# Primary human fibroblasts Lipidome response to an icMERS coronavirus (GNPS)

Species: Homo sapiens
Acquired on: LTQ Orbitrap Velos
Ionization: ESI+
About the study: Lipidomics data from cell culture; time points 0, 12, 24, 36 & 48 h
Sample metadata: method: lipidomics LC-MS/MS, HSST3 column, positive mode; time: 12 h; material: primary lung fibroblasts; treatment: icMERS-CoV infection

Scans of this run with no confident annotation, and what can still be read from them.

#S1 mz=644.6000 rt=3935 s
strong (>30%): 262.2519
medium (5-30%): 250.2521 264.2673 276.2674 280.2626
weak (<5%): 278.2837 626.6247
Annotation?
Tentative formulas, best first: C42H78NO3+ 0.41. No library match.

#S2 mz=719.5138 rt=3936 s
strong (>30%): 327.0779 453.2186 [C27H34O4P+] 579.3588 [C36H52O4P+] 593.3740 [C37H54O4P+] 719.5151 [C46H72O4P+ (precursor)]
medium (5-30%): 184.0731 454.2220 467.2336 [C28H36O4P+] 580.3632 594.3780
weak (<5%): 468.2370
Identity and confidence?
Ion C46H72O4P+, likely [M+H]+ of C46H71O4P; structure open.

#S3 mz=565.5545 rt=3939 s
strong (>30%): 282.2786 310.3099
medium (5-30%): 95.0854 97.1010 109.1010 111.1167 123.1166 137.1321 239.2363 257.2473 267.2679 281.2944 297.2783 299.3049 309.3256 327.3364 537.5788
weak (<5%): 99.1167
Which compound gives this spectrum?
Low-mass fragments fit 137.1321 C10H17+, 123.1166 C9H15+, 111.1167 C8H15+, 109.1010 C8H13+, 97.1010 C7H13+, 95.0854 C7H11+. No confident formula. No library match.

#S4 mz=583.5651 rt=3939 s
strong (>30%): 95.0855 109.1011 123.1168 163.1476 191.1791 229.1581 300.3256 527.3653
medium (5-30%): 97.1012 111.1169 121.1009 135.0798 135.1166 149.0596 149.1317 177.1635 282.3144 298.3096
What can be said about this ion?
Low-mass fragments fit 163.1476 C12H19+, 149.1317 C11H17+, 135.1166 C10H15+, 123.1168 C9H15+, 121.1009 C9H13+, 111.1169 C8H15+, 109.1011 C8H13+, 97.1012 C7H13+, 95.0855 C7H11+. No confident formula. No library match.

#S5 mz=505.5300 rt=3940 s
strong (>30%): 109.1010 [C8H13+] 123.1166 [C9H15+] 151.1477 [C11H19+] 505.5362 [C35H69O+ (precursor)]
medium (5-30%): 95.0854 [C7H11+] 97.1011 [C7H13+] 99.0803 [C6H11O+] 111.1167 [C8H15+] 125.1323 [C9H17+] 137.1321 [C10H17+] 141.1272 [C9H17O+] 165.1635 [C12H21+] 169.1579 [C11H21O+] 193.1944 [C14H25+] 211.2049 [C14H27O+] 295.2981 [C20H39O+] 337.3459 [C23H45O+] 487.5269
Which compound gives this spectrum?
Ion C35H69O+, likely [M+H]+ of C35H68O; structure open.
Candidates for C35H68O [M+H]+, with the chance of each: pentatriacont-26-en-2-one, CCCCCCCCC=CCCCCCCCCCCCCCCCCCCCCCCCC(C)=O 7%; pentatriacont-9-en-18-one, CCCCCCCCC=CCCCCCCCC(=O)CCCCCCCCCCCCCCCCC 6%; something else 87%

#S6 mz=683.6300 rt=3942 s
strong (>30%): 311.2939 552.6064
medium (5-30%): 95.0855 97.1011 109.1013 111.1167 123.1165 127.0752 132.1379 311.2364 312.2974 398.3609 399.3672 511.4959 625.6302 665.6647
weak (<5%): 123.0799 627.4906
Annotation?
Low-mass fragments fit 132.1379 C7H18NO+, 123.1165 C9H15+, 111.1167 C8H15+, 109.1013 C8H13+, 97.1011 C7H13+, 95.0855 C7H11+. Tentative formulas, best first: C41H83N2O5+ 0.11. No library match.

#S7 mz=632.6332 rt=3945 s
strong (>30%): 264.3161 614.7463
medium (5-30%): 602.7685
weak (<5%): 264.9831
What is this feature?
The ion is C42H82NO2+. A better scan would help confirm this. Much of the strong signal is not assigned to this ion.

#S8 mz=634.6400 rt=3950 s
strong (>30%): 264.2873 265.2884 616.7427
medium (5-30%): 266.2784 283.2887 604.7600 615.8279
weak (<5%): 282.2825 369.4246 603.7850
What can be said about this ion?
Likely inorganic or metal-containing ion. A better scan would help confirm this.

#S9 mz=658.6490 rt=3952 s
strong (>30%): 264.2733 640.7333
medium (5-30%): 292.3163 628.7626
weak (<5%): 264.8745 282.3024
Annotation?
Tentative composition C44H84NO2+. Much of the strong signal is not assigned to this ion.

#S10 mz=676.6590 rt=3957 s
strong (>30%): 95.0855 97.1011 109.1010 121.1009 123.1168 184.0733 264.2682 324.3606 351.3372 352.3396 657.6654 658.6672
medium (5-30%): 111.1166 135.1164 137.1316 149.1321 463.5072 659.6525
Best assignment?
Low-mass fragments fit 149.1321 C11H17+, 135.1164 C10H15+, 123.1168 C9H15+, 121.1009 C9H13+, 111.1166 C8H15+, 109.1010 C8H13+, 97.1011 C7H13+, 95.0855 C7H11+. No confident formula. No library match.

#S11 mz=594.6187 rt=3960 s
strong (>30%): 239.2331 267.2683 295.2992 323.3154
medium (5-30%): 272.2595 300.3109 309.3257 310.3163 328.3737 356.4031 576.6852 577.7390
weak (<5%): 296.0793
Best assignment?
Tentative formulas, best first: C39H80NO2+ 0.56. If right, neutral C39H79NO2, [M+H]+. Assuming C39H80NO2+: main product ions: 295.2992 C20H39O+, 272.2595 C16H34NO2+, 267.2683 C18H35O+. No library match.

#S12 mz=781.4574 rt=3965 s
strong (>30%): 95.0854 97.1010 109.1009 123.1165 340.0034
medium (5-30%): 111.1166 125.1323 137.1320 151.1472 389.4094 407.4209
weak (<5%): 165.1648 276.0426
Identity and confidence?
Low-mass fragments fit 137.1320 C10H17+, 125.1323 C9H17+, 123.1165 C9H15+, 111.1166 C8H15+, 109.1009 C8H13+, 97.1010 C7H13+, 95.0854 C7H11+. No confident formula. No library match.

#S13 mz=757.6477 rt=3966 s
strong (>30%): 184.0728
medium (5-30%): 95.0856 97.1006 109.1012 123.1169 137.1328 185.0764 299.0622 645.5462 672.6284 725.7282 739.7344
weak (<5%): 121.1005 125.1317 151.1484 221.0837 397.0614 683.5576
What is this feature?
Low-mass fragments fit 137.1328 C10H17+, 123.1169 C9H15+, 109.1012 C8H13+, 97.1006 C7H13+, 95.0856 C7H11+. No confident formula. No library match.

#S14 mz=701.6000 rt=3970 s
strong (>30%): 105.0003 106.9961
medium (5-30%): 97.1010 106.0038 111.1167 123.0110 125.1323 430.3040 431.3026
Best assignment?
Low-mass fragments fit 125.1323 C9H17+, 111.1167 C8H15+, 97.1010 C7H13+. No confident formula. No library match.

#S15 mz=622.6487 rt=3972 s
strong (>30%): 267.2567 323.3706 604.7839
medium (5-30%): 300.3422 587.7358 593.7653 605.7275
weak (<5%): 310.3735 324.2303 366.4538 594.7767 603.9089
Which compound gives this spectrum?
Tentative composition C41H84NO2+. A better scan would help confirm this.

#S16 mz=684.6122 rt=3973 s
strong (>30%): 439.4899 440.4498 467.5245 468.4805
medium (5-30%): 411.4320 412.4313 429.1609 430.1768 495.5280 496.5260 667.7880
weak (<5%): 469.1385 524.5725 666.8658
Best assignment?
The ion is C41H82NO6+. A better scan would help confirm this.

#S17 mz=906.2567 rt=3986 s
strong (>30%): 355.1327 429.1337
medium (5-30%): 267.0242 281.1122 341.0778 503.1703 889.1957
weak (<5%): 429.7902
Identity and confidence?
Likely siloxane background ion. A better scan would help confirm this.

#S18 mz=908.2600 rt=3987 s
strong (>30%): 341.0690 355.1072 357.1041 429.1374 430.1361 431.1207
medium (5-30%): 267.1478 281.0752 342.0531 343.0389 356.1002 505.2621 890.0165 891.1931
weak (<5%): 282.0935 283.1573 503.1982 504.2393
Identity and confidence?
Likely siloxane background ion. A better scan would help confirm this.

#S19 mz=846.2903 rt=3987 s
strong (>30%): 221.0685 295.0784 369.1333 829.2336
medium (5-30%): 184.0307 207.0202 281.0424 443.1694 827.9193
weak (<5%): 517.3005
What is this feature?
Likely siloxane background ion. A better scan would help confirm this.

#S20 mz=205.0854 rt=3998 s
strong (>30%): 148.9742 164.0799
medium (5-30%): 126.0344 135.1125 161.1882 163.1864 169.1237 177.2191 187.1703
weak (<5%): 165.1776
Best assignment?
The ion is C12H13O3+. A better scan would help confirm this. Much of the strong signal is not assigned to this ion.

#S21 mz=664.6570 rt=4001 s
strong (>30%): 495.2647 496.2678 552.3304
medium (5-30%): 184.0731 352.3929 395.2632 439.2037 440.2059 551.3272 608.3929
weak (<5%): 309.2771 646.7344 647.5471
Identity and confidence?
Tentative composition C43H86NO3+. Much of the strong signal is not assigned to this ion.

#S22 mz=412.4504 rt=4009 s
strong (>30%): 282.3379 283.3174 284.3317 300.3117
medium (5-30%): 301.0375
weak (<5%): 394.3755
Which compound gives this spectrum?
The ion is C27H58NO+. A better scan would help confirm this. Much of the strong signal is not assigned to this ion.

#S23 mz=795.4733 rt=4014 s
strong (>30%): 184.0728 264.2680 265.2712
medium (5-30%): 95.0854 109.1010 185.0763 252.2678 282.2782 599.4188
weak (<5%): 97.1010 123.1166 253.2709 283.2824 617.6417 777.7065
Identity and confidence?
Low-mass fragments fit 109.1010 C8H13+, 95.0854 C7H11+. No confident formula. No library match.

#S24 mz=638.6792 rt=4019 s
strong (>30%): 95.0853 [C7H11+] 109.1010 [C8H13+] 283.2625 [C18H35O2+] 311.2934 [C20H39O2+] 620.6629
medium (5-30%): 96.0889 97.1011 [C7H13+] 111.1168 [C8H15+] 123.1166 [C9H15+] 246.1847 269.3015 296.3287 [C20H42N+] 300.3261 [C19H42NO+] 310.3088 [C20H40NO+] 338.3431 [C22H44NO+] 356.3897 [C23H50NO+] 366.3737 582.2450
What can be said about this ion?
Ion C42H88NO2+, likely [M+H]+ of C42H87NO2; structure open.

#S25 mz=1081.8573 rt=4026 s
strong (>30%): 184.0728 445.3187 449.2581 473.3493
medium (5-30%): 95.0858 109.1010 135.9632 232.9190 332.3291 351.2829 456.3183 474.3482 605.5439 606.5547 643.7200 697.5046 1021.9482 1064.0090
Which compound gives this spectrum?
Low-mass fragments fit 109.1010 C8H13+, 95.0858 C7H11+. No confident formula. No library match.
